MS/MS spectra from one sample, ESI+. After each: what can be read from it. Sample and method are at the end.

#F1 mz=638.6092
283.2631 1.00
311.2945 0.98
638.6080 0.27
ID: Best ion formula, uncertain: C40H80NO4+. Estimated probability 0.85. Observed at 3563 s.

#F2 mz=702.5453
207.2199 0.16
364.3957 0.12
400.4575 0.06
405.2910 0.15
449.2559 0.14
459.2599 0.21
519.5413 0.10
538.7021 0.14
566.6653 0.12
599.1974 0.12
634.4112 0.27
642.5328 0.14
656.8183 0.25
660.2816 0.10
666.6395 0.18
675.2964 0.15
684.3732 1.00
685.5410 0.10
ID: The ion is C39H77NO7P+. A better scan would help confirm this. Observed at 3566 s.

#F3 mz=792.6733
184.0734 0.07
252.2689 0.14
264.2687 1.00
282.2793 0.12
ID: Likely the lipid HexCer 42:2;O2 (C48H91NO8, [M+H-H2O]+). Estimated probability 0.81. Observed at 3575 s.

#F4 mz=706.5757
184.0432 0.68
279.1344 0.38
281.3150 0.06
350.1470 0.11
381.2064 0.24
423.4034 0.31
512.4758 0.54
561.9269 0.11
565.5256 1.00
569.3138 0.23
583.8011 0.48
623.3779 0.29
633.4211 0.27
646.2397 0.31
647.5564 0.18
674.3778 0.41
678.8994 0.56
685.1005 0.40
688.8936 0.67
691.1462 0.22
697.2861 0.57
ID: The ion is C39H81NO7P+. A better scan would help confirm this. Observed at 3576 s.

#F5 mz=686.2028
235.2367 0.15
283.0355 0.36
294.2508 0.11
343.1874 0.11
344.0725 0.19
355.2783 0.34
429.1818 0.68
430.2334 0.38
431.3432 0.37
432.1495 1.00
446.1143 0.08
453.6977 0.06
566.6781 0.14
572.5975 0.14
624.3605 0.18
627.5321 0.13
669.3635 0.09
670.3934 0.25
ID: Reads as siloxane background ion. A better scan would help confirm this. Estimated probability 0.93. Observed at 3578 s.

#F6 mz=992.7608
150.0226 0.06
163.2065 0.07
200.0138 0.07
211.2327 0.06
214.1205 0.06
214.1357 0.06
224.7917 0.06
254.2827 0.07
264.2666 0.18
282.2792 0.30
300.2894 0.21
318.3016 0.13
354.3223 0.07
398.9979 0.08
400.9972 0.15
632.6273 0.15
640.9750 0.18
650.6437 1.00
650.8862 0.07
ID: Peaks explained: 650.6437 C42H84NO3+, 282.2792 C18H36NO+. Likely the lipid Hex2Cer 42:0;O3 (C54H105NO14, [M+H]+). Estimated probability 0.77. Observed at 3589 s.

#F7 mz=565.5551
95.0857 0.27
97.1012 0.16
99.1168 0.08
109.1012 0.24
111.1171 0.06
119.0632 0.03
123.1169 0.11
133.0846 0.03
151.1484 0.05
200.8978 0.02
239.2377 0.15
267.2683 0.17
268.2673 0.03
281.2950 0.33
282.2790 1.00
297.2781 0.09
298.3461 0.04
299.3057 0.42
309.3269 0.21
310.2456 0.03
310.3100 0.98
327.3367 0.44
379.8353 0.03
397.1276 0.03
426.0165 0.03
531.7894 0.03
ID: Small ions: 123.1169 C9H15+, 109.1012 C8H13+, 99.1168 C7H15+, 97.1012 C7H13+, 95.0857 C7H11+. Observed at 3594 s.

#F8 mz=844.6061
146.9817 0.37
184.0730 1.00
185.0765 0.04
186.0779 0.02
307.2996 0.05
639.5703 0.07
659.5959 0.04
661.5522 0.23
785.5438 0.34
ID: Best ion formula, uncertain: C46H87NO10P+. Estimated probability 0.66. Observed at 3597 s.

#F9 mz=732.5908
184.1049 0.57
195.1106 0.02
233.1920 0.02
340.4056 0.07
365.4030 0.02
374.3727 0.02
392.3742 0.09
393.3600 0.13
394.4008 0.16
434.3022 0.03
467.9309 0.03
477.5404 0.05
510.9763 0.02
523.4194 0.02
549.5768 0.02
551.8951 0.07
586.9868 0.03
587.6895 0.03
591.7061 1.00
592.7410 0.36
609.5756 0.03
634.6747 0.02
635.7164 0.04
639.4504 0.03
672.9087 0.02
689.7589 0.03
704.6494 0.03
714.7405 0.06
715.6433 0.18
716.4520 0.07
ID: Best ion formula, uncertain: C41H83NO7P+. Some main peaks are unassigned, so the spectrum may be mixed. Observed at 3607 s.

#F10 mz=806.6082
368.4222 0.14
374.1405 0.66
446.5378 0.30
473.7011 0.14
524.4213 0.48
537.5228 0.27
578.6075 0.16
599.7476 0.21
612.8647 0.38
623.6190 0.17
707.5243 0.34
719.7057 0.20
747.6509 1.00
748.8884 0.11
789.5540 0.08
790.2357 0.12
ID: The ion is C47H85NO7P+. A better scan would help confirm this. Observed at 3609 s.

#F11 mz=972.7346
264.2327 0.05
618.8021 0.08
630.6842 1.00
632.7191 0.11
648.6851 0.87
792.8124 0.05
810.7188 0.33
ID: The ion is C54H102NO13+. A better scan would help confirm this. Observed at 3614 s.

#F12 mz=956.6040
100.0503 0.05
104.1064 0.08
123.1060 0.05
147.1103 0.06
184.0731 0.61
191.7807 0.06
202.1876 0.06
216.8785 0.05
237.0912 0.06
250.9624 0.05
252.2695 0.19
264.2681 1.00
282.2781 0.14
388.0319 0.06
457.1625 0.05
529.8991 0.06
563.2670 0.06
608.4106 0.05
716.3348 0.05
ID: Small ions: 104.1064 C5H14NO+, 100.0503 C3H6N3O+. Observed at 3627 s.

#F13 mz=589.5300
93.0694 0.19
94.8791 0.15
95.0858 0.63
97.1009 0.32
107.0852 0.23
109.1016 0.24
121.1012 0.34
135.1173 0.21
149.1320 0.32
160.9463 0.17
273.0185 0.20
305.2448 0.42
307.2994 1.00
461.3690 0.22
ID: Small ions: 149.1320 C11H17+, 121.1012 C9H13+, 109.1016 C8H13+, 97.1009 C7H13+, 95.0858 C7H11+. Observed at 3631 s.

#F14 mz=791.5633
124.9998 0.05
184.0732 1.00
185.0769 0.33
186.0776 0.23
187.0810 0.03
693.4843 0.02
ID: Likely the lipid PC 34:2;O2 (C42H80NO10P, [M+H]+). What was isolated is the M+1 isotope of that ion. Estimated probability 0.81. Observed at 3639 s.

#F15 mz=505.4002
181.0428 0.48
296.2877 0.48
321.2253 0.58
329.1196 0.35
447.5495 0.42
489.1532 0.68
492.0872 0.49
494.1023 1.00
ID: Best ion formula, uncertain: C30H53N2O4+. A better scan would help confirm this. Observed at 3640 s.

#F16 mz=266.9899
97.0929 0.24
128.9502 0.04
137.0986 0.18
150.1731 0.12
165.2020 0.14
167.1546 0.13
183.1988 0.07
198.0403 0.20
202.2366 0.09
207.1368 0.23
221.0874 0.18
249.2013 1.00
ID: Reads as inorganic or metal-containing ion. A better scan would help confirm this. Estimated probability 0.78. Observed at 3649 s.

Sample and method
Organism or sample type: Homo sapiens
MS platform: LTQ Orbitrap Velos
This injection: method: lipidomics LC-MS/MS, positive mode, C18 column, LTQ Orbitrap Velos; material: cultured lung cells, lipid extract; time: 0 h; treatment: mock infection; strain: Calu-3; extract: MPLEx chloroform/methanol, organic phase (lipids)
Title: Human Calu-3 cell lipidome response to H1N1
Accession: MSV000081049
